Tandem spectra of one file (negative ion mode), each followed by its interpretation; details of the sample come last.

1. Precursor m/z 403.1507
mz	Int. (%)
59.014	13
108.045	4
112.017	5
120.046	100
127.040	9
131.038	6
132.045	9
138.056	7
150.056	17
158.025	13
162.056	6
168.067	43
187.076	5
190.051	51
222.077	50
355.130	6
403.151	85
Tentative composition C20H23N2O7-. Energy setting: 27.5.
Peak formulas, by exact mass: m/z 59.014 C2H3O2-; m/z 108.045 C6H6NO-; m/z 120.046 C7H6NO-; m/z 127.040 C6H7O3-; m/z 132.045 C8H6NO-; m/z 138.056 C7H8NO2-; m/z 150.056 C8H8NO2-; m/z 162.056 C9H8NO2-; m/z 168.067 C8H10NO3-; m/z 187.076 C12H11O2-; m/z 190.051 C10H8NO3-; m/z 222.077 C11H12NO4-; m/z 355.130 C19H19N2O5- loss of CH4O2; m/z 403.151 C20H23N2O7- precursor

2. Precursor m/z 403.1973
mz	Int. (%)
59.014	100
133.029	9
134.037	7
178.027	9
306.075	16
Ranked ion formulas (unconfirmed): C19H31O9- (79% of fragment height). If C19H31O9-: fragment formulas: 133.029 C8H5O2-, 59.014 C2H3O2-. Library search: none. Energy setting: 27.5.

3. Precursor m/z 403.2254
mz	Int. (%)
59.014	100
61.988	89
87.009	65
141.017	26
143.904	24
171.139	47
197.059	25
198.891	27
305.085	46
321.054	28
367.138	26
Fragments with one fitting formula: 171.139 C10H19O2-, 87.009 C3H3O3-, 59.014 C2H3O2-. Formula: undetermined. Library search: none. Energy setting: 27.5.

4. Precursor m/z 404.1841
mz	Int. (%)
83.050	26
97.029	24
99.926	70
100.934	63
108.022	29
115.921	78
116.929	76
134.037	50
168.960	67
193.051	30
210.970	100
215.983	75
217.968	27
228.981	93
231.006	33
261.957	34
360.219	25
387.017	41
Fragments with one fitting formula: 97.029 C5H5O2-, 83.050 C5H7O-. Formula: undetermined. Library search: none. Energy setting: 27.5.

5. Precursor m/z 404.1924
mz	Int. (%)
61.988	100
Tentative composition C18H30NO9-. Energy setting: 27.5.

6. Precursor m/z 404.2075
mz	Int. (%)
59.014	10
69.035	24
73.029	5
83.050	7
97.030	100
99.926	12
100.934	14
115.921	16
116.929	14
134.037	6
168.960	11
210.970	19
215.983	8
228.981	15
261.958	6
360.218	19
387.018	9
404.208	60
Tentative composition C22H30NO6-. Energy setting: 27.5.
Peak formulas, by exact mass: m/z 59.014 C2H3O2-; m/z 69.035 C4H5O-; m/z 73.029 C3H5O2-; m/z 83.050 C5H7O-; m/z 97.030 C5H5O2-; m/z 360.218 C21H30NO4- loss of CO2; m/z 404.208 C22H30NO6- precursor

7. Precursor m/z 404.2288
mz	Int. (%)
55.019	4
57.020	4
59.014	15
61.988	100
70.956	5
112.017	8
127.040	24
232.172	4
Ranked ion formulas (unconfirmed): C19H34NO8- (71% of fragment height). If C19H34NO8-: fragment formulas: 127.040 C6H7O3-, 59.014 C2H3O2-, 55.019 C3H3O-. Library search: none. Energy setting: 27.5.

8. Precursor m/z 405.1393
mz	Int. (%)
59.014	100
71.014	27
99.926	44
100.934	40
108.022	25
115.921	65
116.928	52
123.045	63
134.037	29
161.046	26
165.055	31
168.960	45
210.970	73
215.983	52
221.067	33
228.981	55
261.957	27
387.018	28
Fragments with one fitting formula: 161.046 C6H9O5-, 123.045 C7H7O2-, 71.014 C3H3O2-, 59.014 C2H3O2-. Formula: undetermined. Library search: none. Energy setting: 27.5.

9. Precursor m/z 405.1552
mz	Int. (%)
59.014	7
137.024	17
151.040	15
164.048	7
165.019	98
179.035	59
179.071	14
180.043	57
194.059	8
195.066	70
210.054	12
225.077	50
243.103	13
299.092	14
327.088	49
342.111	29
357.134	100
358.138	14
[M-H]- of C21H26O8; a weak lead is COc1cc(C=CCO)ccc1OC(CO)C(O)c1cc(OC)c(O)c(OC)c1 or something close to it. Energy setting: 27.5.
Peak formulas, by exact mass: m/z 59.014 C2H3O2-; m/z 137.024 C7H5O3-; m/z 151.040 C8H7O3-; m/z 165.019 C8H5O4-; m/z 179.035 C9H7O4-; m/z 179.071 C10H11O3-; m/z 180.043 C9H8O4-•; m/z 195.066 C10H11O4-; m/z 210.054 C10H10O5-•; m/z 225.077 C11H13O5-; m/z 243.103 C15H15O3-; m/z 299.092 C17H15O5-; m/z 327.088 C18H15O6- loss of C3H10O2; m/z 342.111 C19H18O6-•; m/z 357.134 C20H21O6- loss of CH4O2
Candidates for C21H26O8 [M-H]-, with the chance of each: 0.26 COc1cc(C=CCO)ccc1OC(CO)C(O)c1cc(OC)c(O)c(OC)c1; 0.07 COc1cc(C(O)C(CO)Oc2c(OC)cc(C=CCO)cc2OC)ccc1O; 0.67 other

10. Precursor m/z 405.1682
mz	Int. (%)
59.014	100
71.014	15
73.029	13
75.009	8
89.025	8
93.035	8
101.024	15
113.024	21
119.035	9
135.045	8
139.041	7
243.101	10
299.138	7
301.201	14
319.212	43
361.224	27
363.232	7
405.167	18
Fragments with one fitting formula: 113.024 C5H5O3-, 101.024 C4H5O3-, 93.035 C6H5O-, 89.025 C3H5O3-, 75.009 C2H3O3-, 73.029 C3H5O2-, 71.014 C3H3O2-, 59.014 C2H3O2-. Formula: undetermined. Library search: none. Energy setting: 27.5.

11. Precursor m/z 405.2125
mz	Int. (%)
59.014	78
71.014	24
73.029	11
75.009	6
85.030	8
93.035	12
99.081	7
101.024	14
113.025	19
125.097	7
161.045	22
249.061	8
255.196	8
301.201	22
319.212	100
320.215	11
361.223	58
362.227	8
Tentative composition C19H33O9-. Energy setting: 27.5.
Peak formulas, by exact mass: m/z 59.014 C2H3O2-; m/z 71.014 C3H3O2-; m/z 73.029 C3H5O2-; m/z 75.009 C2H3O3-; m/z 85.030 C4H5O2-; m/z 93.035 C6H5O-; m/z 99.081 C6H11O-; m/z 101.024 C4H5O3-; m/z 113.025 C5H5O3-; m/z 125.097 C8H13O-; m/z 161.045 C6H9O5-; m/z 249.061 C9H13O8-; m/z 255.196 C15H27O3-; m/z 301.201 C16H29O5-; m/z 319.212 C16H31O6- loss of C3H2O3; m/z 361.223 C18H33O7- loss of CO2
Candidates for C19H34O9 [M-H]-, with the chance of each: 0.09 Kiwiionoside, CC(O)C=CC1(O)C(C)(C)CC(OC2OC(CO)C(O)C(O)C2O)CC1(C)O; 0.05 CC(O)C=CC1(O)C(C)C(O)C(OC2OC(CO)C(O)C(O)C2O)CC1(C)C; 0.86 other

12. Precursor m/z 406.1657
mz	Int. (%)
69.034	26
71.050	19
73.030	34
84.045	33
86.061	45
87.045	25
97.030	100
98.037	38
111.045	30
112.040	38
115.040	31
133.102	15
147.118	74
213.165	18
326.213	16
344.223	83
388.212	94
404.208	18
Fragments with one fitting formula: 147.118 C11H15-, 133.102 C10H13-, 115.040 C5H7O3-, 112.040 C5H6NO2-, 111.045 C6H7O2-, 97.030 C5H5O2-, 87.045 C4H7O2-, 86.061 C4H8NO-, 84.045 C4H6NO-, 73.030 C3H5O2-, 71.050 C4H7O-, 69.034 C4H5O-. Formula: undetermined. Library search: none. Energy setting: 27.5.

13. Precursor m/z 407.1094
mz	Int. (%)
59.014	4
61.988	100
Ranked ion formulas (unconfirmed): C18H19N2O9- (100% of fragment height). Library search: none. Energy setting: 27.5.

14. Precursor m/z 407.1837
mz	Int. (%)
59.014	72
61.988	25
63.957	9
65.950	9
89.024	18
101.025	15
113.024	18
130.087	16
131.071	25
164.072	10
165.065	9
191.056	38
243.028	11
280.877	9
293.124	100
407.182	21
Fragments with one fitting formula: 131.071 C6H11O3-, 113.024 C5H5O3-, 101.025 C4H5O3-, 89.024 C3H5O3-, 59.014 C2H3O2-. Formula: undetermined. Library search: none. Energy setting: 27.5.

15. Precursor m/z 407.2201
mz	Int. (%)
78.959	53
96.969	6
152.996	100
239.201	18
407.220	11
A weak lead: LPA 16:1, C19H37O7P, [M-H]-. Energy setting: 27.5.
Peak formulas, by exact mass: m/z 78.959 O3P-; m/z 96.969 H2O4P-; m/z 152.996 C3H6O5P-; m/z 239.201 C15H27O2-; m/z 407.220 C19H36O7P- precursor

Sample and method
Organism listed for the study: Stemona japonica
Instrument: Q Exactive
Study: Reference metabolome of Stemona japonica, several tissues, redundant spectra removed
